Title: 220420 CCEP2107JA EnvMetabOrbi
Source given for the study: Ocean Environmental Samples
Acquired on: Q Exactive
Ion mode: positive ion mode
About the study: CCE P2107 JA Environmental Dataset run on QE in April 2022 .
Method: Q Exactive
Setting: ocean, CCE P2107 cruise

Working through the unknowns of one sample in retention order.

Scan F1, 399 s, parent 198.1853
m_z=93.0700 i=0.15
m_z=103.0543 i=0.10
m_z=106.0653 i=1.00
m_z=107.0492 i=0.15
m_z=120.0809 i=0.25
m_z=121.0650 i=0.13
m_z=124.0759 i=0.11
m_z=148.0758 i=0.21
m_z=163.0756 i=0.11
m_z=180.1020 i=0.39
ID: Tentative composition C12H24NO+.

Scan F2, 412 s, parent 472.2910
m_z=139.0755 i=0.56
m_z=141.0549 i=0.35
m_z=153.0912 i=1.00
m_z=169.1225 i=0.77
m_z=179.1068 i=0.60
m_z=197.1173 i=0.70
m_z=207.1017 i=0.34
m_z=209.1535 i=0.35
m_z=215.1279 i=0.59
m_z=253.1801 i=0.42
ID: Likely formula C24H38O8 ([M+NH4]+, ion C24H42NO8+).
Peak assignments: 139.0755 C8H11O2+ | 141.0549 C7H9O3+ | 153.0912 C9H13O2+ | 169.1225 C10H17O2+ | 179.1068 C11H15O2+ | 197.1173 C11H17O3+ | 207.1017 C12H15O3+ | 209.1535 C13H21O2+ | 215.1279 C11H19O4+ | 253.1801 C15H25O3+

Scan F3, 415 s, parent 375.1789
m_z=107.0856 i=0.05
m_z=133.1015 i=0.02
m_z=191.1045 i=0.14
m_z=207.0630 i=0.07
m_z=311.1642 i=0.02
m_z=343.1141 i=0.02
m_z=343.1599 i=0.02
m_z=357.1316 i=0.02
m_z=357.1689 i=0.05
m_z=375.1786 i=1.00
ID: Tentative composition C19H28NaO6+. This ion alone may not settle the call.
Peak assignments: 107.0856 C8H11+ | 133.1015 C10H13+ | 191.1045 C10H16NaO2+ (loss of C9H12O4) | 207.0630 C9H12NaO4+ (loss of C10H16O2) | 375.1786 precursor

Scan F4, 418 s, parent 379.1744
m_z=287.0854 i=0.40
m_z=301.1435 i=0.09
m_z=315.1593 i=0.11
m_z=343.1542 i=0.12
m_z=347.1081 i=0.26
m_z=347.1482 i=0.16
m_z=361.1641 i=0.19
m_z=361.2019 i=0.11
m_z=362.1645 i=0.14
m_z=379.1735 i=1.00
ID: Likely formula C20H26O7 ([M+H]+, ion C20H27O7+).
Peak assignments: 301.1435 C18H21O4+ (loss of C2H6O3) | 315.1593 C19H23O4+ (loss of CH2O2 + H2O) | 343.1542 C20H23O5+ (loss of 2 H2O) | 361.1641 C20H25O6+ (loss of H2O) | 379.1735 precursor

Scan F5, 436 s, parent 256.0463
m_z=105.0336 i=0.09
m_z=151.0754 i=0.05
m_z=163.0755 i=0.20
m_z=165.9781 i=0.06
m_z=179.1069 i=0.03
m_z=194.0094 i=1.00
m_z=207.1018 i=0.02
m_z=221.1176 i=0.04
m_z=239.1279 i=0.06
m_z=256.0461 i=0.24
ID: [M+H]+ of C11H13NO2S2, probably 2-[2-(1,3-benzothiazol-2-ylsulfanyl)ethoxy]ethanol, OCCOCCSc1nc2ccccc2s1.
Peak assignments: 105.0336 C7H5O+ (loss of C4H9NOS2) | 151.0754 C9H11O2+ (loss of C2H3NS2) | 163.0755 C10H11O2+ (loss of CH3NS2) | 165.9781 C7H4NS2+ (loss of C4H10O2) | 194.0094 C9H8NS2+ (loss of C2H6O2) | 256.0461 precursor
Possible structures for C11H13NO2S2 [M+H]+ (probability): 76% 2-[2-(1,3-benzothiazol-2-ylsulfanyl)ethoxy]ethanol, OCCOCCSc1nc2ccccc2s1 | 24% not listed

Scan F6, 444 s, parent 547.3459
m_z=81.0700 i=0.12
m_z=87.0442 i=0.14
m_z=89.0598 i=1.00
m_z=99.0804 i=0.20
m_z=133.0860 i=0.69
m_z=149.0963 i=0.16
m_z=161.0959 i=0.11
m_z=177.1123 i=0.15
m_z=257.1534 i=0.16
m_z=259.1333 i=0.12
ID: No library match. No confident formula. Fragments with one fitting formula: 161.0959 C11H13O+, 149.0963 C10H13O+, 133.0860 C6H13O3+, 99.0804 C6H11O+, 89.0598 C4H9O2+, 87.0442 C4H7O2+, 81.0700 C6H9+.

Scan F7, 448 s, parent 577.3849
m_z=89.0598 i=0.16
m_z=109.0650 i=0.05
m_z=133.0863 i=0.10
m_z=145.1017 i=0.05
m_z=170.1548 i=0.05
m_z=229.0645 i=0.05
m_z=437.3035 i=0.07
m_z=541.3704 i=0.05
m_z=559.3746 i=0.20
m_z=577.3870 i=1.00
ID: Tentative composition C32H53N2O7+.
Peak assignments: 109.0650 C7H9O+ | 145.1017 C11H13+ | 170.1548 C10H20NO+ | 229.0645 C17H9O+ | 559.3746 C32H51N2O6+ (loss of H2O) | 577.3870 precursor

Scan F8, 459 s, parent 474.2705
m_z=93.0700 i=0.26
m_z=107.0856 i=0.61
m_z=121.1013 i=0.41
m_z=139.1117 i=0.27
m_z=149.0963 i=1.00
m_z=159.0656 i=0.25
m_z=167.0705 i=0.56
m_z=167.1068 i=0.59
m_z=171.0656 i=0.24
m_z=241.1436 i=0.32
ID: Tentative composition C23H40NO9+.
Peak assignments: 93.0700 C7H9+ | 107.0856 C8H11+ | 121.1013 C9H13+ | 139.1117 C9H15O+ | 149.0963 C10H13O+ | 159.0656 C7H11O4+ | 167.0705 C9H11O3+ | 167.1068 C10H15O2+ | 171.0656 C8H11O4+ | 241.1436 C13H21O4+

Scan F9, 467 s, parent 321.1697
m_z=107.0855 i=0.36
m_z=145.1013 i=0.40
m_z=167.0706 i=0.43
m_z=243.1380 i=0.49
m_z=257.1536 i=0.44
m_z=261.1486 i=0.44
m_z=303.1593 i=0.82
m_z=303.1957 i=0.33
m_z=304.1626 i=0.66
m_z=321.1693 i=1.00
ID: Likely formula C18H24O5 ([M+H]+, ion C18H25O5+).
Peak assignments: 107.0855 C8H11+ | 145.1013 C11H13+ (loss of C7H12O5) | 167.0706 C9H11O3+ (loss of C9H14O2) | 243.1380 C16H19O2+ (loss of C2H6O3) | 257.1536 C17H21O2+ (loss of CH2O2 + H2O) | 261.1486 C16H21O3+ (loss of C2H4O2) | 303.1593 C18H23O4+ (loss of H2O) | 321.1693 precursor

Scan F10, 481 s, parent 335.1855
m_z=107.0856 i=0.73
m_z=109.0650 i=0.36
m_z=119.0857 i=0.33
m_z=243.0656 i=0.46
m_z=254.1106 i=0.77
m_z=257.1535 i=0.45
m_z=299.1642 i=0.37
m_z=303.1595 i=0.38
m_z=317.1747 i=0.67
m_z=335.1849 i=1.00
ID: The ion is C19H27O5+.
Peak assignments: 107.0856 C8H11+ | 109.0650 C7H9O+ | 119.0857 C9H11+ | 257.1535 C17H21O2+ (loss of C2H6O3) | 299.1642 C19H23O3+ (loss of 2 H2O) | 303.1595 C18H23O4+ (loss of CH4O) | 317.1747 C19H25O4+ (loss of H2O) | 335.1849 precursor

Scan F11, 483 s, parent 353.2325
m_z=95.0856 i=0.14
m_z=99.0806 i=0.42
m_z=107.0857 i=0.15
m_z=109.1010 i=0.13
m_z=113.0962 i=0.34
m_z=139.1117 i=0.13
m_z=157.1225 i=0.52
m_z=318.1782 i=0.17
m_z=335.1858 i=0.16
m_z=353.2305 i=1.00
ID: Likely formula C20H32O5 ([M+H]+, ion C20H33O5+).
Peak assignments: 95.0856 C7H11+ | 99.0806 C6H11O+ | 107.0857 C8H11+ | 109.1010 C8H13+ | 113.0962 C7H13O+ | 139.1117 C9H15O+ | 157.1225 C9H17O2+ (loss of C11H16O3) | 353.2305 precursor
Possible structures for C20H32O5 [M+H]+ (probability): 38% Thromboxane A2, CCCCCC(O)C=CC1OC2CC(O2)C1CC=CCCCC(=O)O | 62% not listed

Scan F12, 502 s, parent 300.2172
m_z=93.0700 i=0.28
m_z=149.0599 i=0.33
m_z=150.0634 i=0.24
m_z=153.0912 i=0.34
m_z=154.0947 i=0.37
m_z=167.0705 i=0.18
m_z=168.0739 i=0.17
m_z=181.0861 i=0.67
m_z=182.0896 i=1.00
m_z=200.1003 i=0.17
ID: Tentative composition C16H30NO4+. This ion alone may not settle the call. Some main peaks are unassigned, so the spectrum may be mixed.

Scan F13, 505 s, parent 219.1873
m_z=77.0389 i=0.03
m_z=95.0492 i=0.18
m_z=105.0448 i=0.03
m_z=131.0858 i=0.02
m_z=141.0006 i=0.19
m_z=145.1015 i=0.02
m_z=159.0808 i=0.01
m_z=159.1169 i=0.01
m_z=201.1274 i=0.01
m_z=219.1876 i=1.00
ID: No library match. No confident formula. Fragments with one fitting formula: 159.1169 C12H15+, 145.1015 C11H13+, 131.0858 C10H11+, 105.0448 C6H5N2+, 77.0389 C6H5+.

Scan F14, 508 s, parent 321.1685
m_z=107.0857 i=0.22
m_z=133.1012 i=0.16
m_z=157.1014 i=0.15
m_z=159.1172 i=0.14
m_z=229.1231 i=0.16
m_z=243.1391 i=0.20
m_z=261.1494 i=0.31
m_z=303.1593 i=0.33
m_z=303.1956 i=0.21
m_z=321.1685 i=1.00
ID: Likely formula C18H24O5 ([M+H]+, ion C18H25O5+).
Peak assignments: 107.0857 C8H11+ | 133.1012 C10H13+ (loss of C8H12O5) | 157.1014 C12H13+ (loss of C6H12O5) | 159.1172 C12H15+ (loss of C6H10O5) | 229.1231 C15H17O2+ (loss of C3H8O3) | 243.1391 C16H19O2+ (loss of C2H6O3) | 261.1494 C16H21O3+ (loss of C2H4O2) | 303.1593 C18H23O4+ (loss of H2O) | 321.1685 precursor

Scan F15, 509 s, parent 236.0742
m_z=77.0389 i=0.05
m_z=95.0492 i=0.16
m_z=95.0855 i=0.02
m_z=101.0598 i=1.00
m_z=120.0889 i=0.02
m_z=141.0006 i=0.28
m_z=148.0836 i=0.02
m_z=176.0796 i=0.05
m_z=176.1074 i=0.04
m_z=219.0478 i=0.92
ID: Tentative composition C12H14NO2S+.
Peak assignments: 77.0389 C6H5+ (loss of C6H9NO2S) | 95.0492 C6H7O+ (loss of C6H7NOS) | 101.0598 C5H9O2+ (loss of C7H5NS) | 141.0006 C6H5O2S+ (loss of C6H9N) | 219.0478 C12H11O2S+ (loss of NH3)
